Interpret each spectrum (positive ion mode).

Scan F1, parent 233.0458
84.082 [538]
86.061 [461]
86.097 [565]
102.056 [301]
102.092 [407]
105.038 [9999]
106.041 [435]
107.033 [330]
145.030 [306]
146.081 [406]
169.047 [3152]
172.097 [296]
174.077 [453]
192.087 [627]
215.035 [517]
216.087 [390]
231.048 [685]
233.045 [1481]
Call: By mass alone: 84.082 C5H10N+. No formula scored well. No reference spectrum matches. Retention 1.6 min.

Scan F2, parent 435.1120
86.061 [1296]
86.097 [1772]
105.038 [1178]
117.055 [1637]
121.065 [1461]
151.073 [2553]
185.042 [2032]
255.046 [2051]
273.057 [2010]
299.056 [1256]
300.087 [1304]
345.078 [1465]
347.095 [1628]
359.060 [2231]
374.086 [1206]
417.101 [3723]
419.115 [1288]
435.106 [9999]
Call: By mass alone: 121.065 C8H9O+, 117.055 C5H9O3+, 86.097 C5H12N+, 86.061 C4H8NO+. Possible markers: 86.097 (leucine or isoleucine immonium). No formula scored well. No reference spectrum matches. Retention 1.6 min.

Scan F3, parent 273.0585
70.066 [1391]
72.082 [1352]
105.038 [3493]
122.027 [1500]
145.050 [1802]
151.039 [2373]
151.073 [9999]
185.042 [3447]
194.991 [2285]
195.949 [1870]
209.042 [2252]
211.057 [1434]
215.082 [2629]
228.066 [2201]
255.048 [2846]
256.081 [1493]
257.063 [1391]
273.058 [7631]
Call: No formula scored well. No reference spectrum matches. Retention 1.6 min.

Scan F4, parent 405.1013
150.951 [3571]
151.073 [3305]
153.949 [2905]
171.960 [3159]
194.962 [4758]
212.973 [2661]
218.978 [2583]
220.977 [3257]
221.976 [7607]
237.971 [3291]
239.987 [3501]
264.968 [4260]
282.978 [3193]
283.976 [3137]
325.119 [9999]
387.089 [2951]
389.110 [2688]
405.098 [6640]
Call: Reads as iron adduct ion (FeC14H27N3O5S+). Confidence 0.81. Retention 1.6 min.

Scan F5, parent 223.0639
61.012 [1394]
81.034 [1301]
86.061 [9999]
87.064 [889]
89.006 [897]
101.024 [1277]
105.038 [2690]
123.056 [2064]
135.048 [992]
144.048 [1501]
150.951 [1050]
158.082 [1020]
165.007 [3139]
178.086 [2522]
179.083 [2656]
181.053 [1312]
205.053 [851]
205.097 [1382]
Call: Precursor loses C6H10O5 to 61.012. By mass alone: 123.056 C6H7N2O+, 101.024 C4H5O3+, 81.034 C5H5O+. No formula scored well. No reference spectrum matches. Retention 1.6 min.

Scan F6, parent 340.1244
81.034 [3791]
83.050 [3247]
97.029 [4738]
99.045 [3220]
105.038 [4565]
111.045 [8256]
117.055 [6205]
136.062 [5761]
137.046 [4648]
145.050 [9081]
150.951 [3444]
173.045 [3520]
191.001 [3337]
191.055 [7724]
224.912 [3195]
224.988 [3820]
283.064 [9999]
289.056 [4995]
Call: Precursor loses C8H13NO5 to 137.046. Ion formula probably C12H22NO10+. A better scan would help confirm this. Confidence 0.55. Retention 1.6 min.

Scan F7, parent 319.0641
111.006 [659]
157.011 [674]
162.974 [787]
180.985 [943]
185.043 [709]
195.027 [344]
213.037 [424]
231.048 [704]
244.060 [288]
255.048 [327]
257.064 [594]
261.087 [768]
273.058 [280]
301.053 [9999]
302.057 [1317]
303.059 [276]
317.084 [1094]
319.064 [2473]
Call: Candidate ion formulas, none certain: C10H16NaO10+ (score 0.45, explains 62%). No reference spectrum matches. Retention 1.6 min.

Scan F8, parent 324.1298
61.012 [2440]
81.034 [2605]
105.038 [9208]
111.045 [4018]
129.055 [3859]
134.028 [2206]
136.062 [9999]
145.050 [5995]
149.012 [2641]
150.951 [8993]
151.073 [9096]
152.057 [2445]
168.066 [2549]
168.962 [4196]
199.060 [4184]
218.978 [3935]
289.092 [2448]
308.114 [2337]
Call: By mass alone: 136.062 C5H6N5+, 129.055 C6H9O3+, 111.045 C6H7O2+, 81.034 C5H5O+. Possible markers: 136.062 (protonated adenine). No formula scored well. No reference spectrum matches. Retention 1.6 min.

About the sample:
Sample origin: Fusarium fujikuroi
Instrument: Q Exactive
Treatment: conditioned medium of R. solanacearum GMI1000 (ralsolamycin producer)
Material: culture extract
Medium: high-nitrogen ICI medium (60 mM NH4NO3)
Dataset: Fusarium
